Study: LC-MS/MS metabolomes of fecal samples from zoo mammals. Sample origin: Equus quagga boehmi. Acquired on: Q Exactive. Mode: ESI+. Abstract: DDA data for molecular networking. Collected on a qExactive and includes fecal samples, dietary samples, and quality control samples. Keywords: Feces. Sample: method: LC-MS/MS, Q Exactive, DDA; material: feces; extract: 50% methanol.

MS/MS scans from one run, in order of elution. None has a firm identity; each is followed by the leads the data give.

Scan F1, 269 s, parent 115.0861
115.0865:1000 C5H11N2O+ precursor
87.0916:147 C4H11N2+ loss of CO
58.0654:213 C3H8N+ loss of C2H3NO
56.0498:28 C3H6N+ loss of C2H5NO
Result: Tentatively 1,3-Dimethyl-2-imidazolidinone, CN1CCN(C)C1=O (C5H10N2O, [M+H]+). Estimated probability 0.68.
Ranked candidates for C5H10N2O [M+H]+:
- 1,3-Dimethyl-2-imidazolidinone, CN1CCN(C)C1=O: 0.68
- 1-methylpiperazin-2-one, CN1CCNCC1=O: 0.07
- not listed: 0.25

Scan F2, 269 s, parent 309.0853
309.0864:897 C17H13N2O4+ precursor
281.0915:921 C16H13N2O3+ loss of CO
263.0810:1000 C16H11N2O2+ loss of CH2O2
Result: Tentatively Flazin, O=C(O)c1cc2c([nH]c3ccccc32)c(-c2ccc(CO)o2)n1 (C17H12N2O4, [M+H]+). Class: Harmala alkaloids. Estimated probability 0.69.
Ranked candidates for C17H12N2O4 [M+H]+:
- Flazin, O=C(O)c1cc2c([nH]c3ccccc32)c(-c2ccc(CO)o2)n1: 0.69
- not listed: 0.31

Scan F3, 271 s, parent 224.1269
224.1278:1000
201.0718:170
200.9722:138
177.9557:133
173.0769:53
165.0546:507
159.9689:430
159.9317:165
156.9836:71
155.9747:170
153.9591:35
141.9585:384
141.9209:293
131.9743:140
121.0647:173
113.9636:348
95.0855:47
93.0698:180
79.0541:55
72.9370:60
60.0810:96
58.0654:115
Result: Ion formula probably C12H18NO3+. This spectrum alone may not be enough to confirm it. Much of the strong signal is not assigned to this ion.

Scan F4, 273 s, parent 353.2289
353.2291:1000 C18H34NaO5+ precursor
335.2264:74
317.2108:165
299.1993:83
281.1889:62
229.1422:75
217.0492:72
179.1060:70 C11H15O2+
165.1270:91 C11H17O+
165.0906:68 C10H13O2+
151.1118:176 C10H15O+
149.0959:64 C10H13O+
147.1162:105 C11H15+
137.0959:86 C9H13O+
125.0962:63 C8H13O+
123.1167:91 C9H15+
121.1011:77 C9H13+
119.0853:64 C9H11+
109.1012:210 C8H13+
107.0854:147 C8H11+
97.1010:122 C7H13+
95.0854:115 C7H11+
Result: Ion formula probably C18H34NaO5+. Another ion of the same compound would help confirm this. Estimated probability 0.72.

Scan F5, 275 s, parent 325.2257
325.2265:123 C21H29N2O+ precursor
307.0702:72
291.1949:85
290.2107:155
273.1842:437
272.2002:134 C18H26NO+ loss of C3H3N
255.1738:238 C18H23O+ loss of C3H6N2
245.1897:70 C17H25O+ loss of C4H4N2
237.1634:122 C18H21+ loss of C3H8N2O
233.1645:412 C14H21N2O+ loss of C7H8
227.1790:86 C17H23+ loss of C4H6N2O
189.1271:75 C13H17O+
175.1115:106 C12H15O+
171.1164:69 C13H15+
161.0960:93 C11H13O+
147.1167:102 C11H15+
135.1167:77 C10H15+
133.1011:85 C10H13+
121.1010:75 C9H13+
91.0541:476 C7H7+ benzyl/tropylium
86.0963:1000 C5H12N+
84.0807:92 C5H10N+
Result: [M]+ of C21H29N2O, probably Denatonium, CC[N+](CC)(CC(=O)Nc1c(C)cccc1C)Cc1ccccc1. Estimated probability 0.83.
Ranked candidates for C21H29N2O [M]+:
- Denatonium, CC[N+](CC)(CC(=O)Nc1c(C)cccc1C)Cc1ccccc1: 0.83
- not listed: 0.17

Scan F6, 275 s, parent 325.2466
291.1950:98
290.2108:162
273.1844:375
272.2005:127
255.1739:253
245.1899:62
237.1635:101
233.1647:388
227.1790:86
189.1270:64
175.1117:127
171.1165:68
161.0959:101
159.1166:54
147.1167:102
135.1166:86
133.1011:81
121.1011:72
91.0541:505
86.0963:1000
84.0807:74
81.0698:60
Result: Formula candidates: C18H33N2O3+ 0.09. Losses from the precursor: H2O + NH3 to 290.2108. Small ions: 147.1167 C11H15+, 135.1166 C10H15+, 133.1011 C10H13+, 121.1011 C9H13+, 91.0541 C7H7+, 86.0963 C5H12N+, 84.0807 C5H10N+, 81.0698 C6H9+. Commonly read as 91.0541 (benzyl or tropylium), 86.0963 (leucine or isoleucine immonium), though other structures fit.

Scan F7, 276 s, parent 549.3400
425.2663:138 C25H35N3O3+•
424.2593:110 C25H34N3O3+
300.1827:1000 C18H24N2O2+•
299.1749:312 C18H23N2O2+
Result: Ion formula probably C32H45N4O4+. This scan alone may not settle the call. Estimated probability 0.70.

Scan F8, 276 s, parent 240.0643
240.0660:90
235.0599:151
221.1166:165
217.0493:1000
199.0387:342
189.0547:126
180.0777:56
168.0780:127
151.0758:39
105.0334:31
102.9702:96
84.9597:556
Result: Probably not a sample metabolite as such: calcium adduct ion, CaC8H14N3O3+. Estimated probability 0.84.

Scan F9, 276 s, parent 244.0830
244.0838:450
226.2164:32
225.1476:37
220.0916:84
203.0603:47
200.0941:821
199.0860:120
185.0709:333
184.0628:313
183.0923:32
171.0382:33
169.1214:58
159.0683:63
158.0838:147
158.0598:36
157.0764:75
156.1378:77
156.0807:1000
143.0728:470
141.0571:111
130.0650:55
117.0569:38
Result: Losses from the precursor: CO2 to 200.0941, C2H4O2 to 184.0628, C3H2O3 to 158.0838.

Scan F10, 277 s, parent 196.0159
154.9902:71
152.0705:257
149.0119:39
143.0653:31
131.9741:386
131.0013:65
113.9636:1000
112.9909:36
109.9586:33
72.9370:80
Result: Probably not a sample metabolite as such: iron adduct ion, FeC6H10N3O+. Estimated probability 0.86.

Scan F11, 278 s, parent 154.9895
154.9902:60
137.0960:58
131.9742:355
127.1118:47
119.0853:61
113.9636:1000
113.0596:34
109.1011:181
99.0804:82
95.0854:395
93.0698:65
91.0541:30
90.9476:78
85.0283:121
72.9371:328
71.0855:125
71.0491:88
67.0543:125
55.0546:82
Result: Probably not a sample metabolite as such: iron adduct ion, FeC4H7N2O+. Estimated probability 0.95.

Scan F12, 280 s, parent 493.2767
493.2729:190
475.2685:119 C27H39O7+ loss of H2O
447.3472:44
319.1917:63
317.1727:43
303.1955:576 C19H27O3+
301.1785:424 C19H25O3+
285.1844:1000 C19H25O2+
283.1692:59 C19H23O2+
267.1739:448 C19H23O+
257.1902:38
255.1745:48 C18H23O+
249.1635:191 C19H21+
239.1796:66 C18H23+
237.1628:50 C18H21+
173.0961:57 C12H13O+
161.0964:47 C11H13O+
147.1170:119 C11H15+
145.1012:44 C11H13+
133.1010:120 C10H13+
109.0648:225 C7H9O+
95.0853:57 C7H11+
Result: Ion formula probably C27H41O8+. This scan alone may not settle the call. Estimated probability 0.85.

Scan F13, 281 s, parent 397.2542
397.2559:1000 C20H38NaO6+ precursor
379.2452:293 C20H36NaO5+ loss of H2O
361.2336:153
351.0477:11
195.0990:11
165.0922:10
159.1167:12 C12H15+
130.0862:68
125.0961:12 C8H13O+
110.9405:11
109.1009:14 C8H13+
109.0652:11
107.0856:16 C8H11+
95.0853:20 C7H11+
81.0701:18 C6H9+
Result: Ion formula probably C20H38NaO6+. Another ion of the same compound would help confirm this. Estimated probability 0.56.

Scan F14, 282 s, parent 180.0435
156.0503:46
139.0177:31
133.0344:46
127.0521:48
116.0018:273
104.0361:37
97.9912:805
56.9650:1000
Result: Probably not a sample metabolite as such: calcium adduct ion, CaC6H10N3O+. Estimated probability 0.94.

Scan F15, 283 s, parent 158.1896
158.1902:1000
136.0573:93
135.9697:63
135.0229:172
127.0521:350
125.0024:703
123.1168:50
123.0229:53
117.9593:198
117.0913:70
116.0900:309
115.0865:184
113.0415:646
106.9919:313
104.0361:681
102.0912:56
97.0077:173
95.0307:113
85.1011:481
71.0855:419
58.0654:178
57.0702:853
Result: C10H24N+; most likely C10H23N as [M+H]+. No structure assigned.

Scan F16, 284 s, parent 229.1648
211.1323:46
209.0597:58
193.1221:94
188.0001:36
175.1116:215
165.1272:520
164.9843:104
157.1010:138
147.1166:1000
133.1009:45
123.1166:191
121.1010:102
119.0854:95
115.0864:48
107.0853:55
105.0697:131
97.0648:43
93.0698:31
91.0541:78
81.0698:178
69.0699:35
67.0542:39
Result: The ion is C10H21N4O2+. This scan alone may not settle the call.

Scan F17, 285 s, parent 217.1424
217.1419:277 C11H21O4+ precursor
193.0760:104
177.0070:147
163.1116:113 C11H15O+ loss of 3 H2O
153.1273:676 C10H17O+ loss of CH2O2 + H2O
152.9646:118
149.0120:228
135.1167:1000 C10H15+ loss of CH6O4
134.9535:63
131.0016:77
121.1010:99 C9H13+ loss of C2H8O4
111.1166:92 C8H15+
111.0806:75 C7H11O+
109.1011:72 C8H13+
107.0853:152 C8H11+
97.0647:246 C6H9O+
95.0855:152 C7H11+
93.0699:138 C7H9+
83.0855:73 C6H11+
81.0698:125 C6H9+
69.0699:256 C5H9+
67.0544:66 C5H7+
Result: [M+H]+ of C11H20O4, probably Undecanedioic acid, O=C(O)CCCCCCCCCC(=O)O. Estimated probability 0.78.
Ranked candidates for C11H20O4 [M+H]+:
- Undecanedioic acid, O=C(O)CCCCCCCCCC(=O)O: 0.78
- not listed: 0.22

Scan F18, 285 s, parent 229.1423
229.1429:773 C12H21O4+ precursor
209.0598:236
193.1221:99 C12H17O2+ loss of 2 H2O
188.0003:127
175.1117:223 C12H15O+ loss of 3 H2O
165.1273:521 C11H17O+ loss of CH2O2 + H2O
164.9844:375
157.1010:135 C12H13+ loss of H8O4
147.1167:1000 C11H15+ loss of CH6O4
133.1008:59 C10H13+ loss of C2H8O4
123.1167:225 C9H15+
121.1010:130 C9H13+
119.0855:97 C9H11+
115.0866:109
113.9638:98
107.0855:59 C8H11+
105.0698:126 C8H9+
97.0646:63 C6H9O+
91.0542:51 C7H7+
81.0698:170 C6H9+
69.0700:48 C5H9+
67.0544:49 C5H7+
Result: Likely the lipid FA 12:2;O2 (C12H20O4, [M+H]+). Estimated probability 0.74.

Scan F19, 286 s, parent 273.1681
255.1573:140
254.1988:184
237.1473:556
219.1380:195 C14H19O2+ loss of 3 H2O
213.1484:163 C12H21O3+ loss of C2H4O2
201.1276:76 C14H17O+ loss of H8O4
195.1376:1000 C12H19O2+ loss of C2H6O3
191.1430:151 C13H19O+ loss of CH6O4
177.1272:409 C12H17O+ loss of C2H8O4
173.1321:126 C13H17+
159.1168:170 C12H15+
149.1326:408 C11H17+
145.1010:113 C11H13+
143.0700:140 C7H11O3+
131.0853:77 C10H11+
125.0594:113 C7H9O2+
113.0710:267
99.0435:77 C5H7O2+
97.1011:142 C7H13+
95.0854:365 C7H11+
83.0490:356 C5H7O+
81.0698:554 C6H9+
Result: C14H25O5+; most likely C14H24O5 as [M+H]+. No structure assigned. Estimated probability 0.86.

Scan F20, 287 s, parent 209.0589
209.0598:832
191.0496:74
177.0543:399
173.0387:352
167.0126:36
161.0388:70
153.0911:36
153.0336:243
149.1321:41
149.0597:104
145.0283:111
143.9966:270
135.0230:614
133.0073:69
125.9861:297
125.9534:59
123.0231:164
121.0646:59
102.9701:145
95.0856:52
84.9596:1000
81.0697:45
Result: Probably not a sample metabolite as such: calcium adduct ion, CaC8H13N2O2+. Estimated probability 0.81.

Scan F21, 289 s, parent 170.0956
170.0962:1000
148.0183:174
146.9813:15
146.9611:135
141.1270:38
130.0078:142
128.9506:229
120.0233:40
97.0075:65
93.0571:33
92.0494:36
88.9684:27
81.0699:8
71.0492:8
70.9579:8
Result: Ion formula probably C12H12N+. Possibly formed in the source.

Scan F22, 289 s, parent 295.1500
295.1519:1000 C14H24NaO5+ precursor
277.2163:15
230.9865:25
213.0001:20
212.9763:52
161.1342:16
149.1323:19 C11H17+
147.1163:18 C11H15+
147.0549:102
145.1016:13 C11H13+
135.1168:18 C10H15+
133.1012:27 C10H13+
123.0808:15 C8H11O+
121.1013:22 C9H13+
109.1008:40 C8H13+
107.0858:16 C8H11+
99.0804:17 C6H11O+
95.0856:18 C7H11+
93.0700:45 C7H9+
91.0543:13 C7H7+
81.0699:20 C6H9+
67.0543:16 C5H7+
Result: C14H24NaO5+; most likely C14H24O5 as [M+Na]+. No structure assigned. Another ion of the same compound would help confirm this. Estimated probability 0.80.
